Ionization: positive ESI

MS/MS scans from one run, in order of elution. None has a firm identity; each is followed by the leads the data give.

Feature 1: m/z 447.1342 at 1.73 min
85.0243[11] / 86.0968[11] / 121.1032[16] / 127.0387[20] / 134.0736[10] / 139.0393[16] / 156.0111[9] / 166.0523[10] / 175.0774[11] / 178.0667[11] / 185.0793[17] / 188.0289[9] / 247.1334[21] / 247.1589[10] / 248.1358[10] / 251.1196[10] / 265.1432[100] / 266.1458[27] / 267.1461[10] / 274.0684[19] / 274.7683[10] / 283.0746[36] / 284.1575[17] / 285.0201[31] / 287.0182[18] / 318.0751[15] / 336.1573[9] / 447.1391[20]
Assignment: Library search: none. No confident formula. By mass alone: 139.0393 C7H7O3+, 127.0387 C6H7O3+, 86.0968 C5H12N+.

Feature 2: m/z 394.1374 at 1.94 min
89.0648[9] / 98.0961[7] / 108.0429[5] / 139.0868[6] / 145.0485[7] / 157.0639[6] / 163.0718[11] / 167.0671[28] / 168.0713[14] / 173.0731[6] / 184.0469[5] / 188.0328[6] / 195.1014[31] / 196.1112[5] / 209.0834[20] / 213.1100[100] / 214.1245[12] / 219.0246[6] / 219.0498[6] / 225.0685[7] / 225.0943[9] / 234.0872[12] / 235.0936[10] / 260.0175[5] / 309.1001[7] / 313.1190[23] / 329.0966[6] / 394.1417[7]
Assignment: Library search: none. No confident formula. By mass alone: 139.0868 C7H11N2O+, 98.0961 C6H12N+.

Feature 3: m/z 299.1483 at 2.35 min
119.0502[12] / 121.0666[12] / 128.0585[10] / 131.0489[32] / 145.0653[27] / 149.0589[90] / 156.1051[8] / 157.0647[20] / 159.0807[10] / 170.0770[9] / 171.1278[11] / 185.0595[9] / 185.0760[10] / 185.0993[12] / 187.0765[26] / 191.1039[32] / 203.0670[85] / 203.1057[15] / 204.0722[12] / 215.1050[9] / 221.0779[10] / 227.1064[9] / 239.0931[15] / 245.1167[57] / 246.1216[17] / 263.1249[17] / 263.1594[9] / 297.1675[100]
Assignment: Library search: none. No confident formula. Neutral losses: 3 H2O to 245.1167.

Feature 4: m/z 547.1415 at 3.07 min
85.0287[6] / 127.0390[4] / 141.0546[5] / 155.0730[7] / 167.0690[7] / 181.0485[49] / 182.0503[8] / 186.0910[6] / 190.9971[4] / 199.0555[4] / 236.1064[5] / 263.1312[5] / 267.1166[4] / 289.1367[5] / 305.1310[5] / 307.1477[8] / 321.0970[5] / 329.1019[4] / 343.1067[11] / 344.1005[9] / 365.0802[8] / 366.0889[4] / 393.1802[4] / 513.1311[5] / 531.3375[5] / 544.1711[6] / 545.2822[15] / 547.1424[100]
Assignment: The ion is C24H28NaO13+. This ion alone may not settle the call.

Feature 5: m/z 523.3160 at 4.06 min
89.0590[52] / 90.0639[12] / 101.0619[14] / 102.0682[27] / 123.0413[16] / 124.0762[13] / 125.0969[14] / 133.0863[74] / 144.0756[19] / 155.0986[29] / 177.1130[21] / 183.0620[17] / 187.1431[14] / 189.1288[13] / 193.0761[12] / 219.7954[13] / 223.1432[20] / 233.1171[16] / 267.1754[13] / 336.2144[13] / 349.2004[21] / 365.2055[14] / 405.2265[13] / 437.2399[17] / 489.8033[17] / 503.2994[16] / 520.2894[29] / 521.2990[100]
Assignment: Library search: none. No confident formula. By mass alone: 133.0863 C6H13O3+, 89.0590 C4H9O2+. Often a marker: 133.0863 (polyethylene glycol unit), 89.0590 (polyethylene glycol unit); isomers are possible.

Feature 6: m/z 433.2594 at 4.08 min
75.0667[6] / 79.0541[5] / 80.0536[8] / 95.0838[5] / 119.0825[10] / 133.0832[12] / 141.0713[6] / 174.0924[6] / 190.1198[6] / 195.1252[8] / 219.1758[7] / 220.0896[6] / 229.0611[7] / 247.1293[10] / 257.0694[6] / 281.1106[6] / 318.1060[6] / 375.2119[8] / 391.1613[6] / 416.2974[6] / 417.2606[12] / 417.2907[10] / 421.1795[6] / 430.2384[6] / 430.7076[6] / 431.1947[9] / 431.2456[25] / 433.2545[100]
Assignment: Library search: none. No confident formula. By mass alone: 79.0541 C6H7+.

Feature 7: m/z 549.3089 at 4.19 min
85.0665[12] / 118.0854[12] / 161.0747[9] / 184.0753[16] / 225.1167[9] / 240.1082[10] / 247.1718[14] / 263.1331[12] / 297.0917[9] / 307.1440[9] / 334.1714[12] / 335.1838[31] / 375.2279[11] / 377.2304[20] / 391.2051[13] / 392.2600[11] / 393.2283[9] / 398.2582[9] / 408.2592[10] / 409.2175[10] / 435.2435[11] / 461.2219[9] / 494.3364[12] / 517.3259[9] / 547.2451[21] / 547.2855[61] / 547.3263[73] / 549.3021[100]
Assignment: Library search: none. No confident formula. By mass alone: 118.0854 C5H12NO2+.

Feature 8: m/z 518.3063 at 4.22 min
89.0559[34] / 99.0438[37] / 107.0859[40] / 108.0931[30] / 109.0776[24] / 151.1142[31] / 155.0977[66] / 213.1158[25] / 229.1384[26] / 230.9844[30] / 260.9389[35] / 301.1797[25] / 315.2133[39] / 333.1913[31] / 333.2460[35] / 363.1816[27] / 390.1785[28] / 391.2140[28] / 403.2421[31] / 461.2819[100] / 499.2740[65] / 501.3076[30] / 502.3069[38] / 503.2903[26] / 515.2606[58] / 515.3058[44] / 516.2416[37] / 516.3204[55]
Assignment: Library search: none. No confident formula. By mass alone: 107.0859 C8H11+, 99.0438 C5H7O2+.
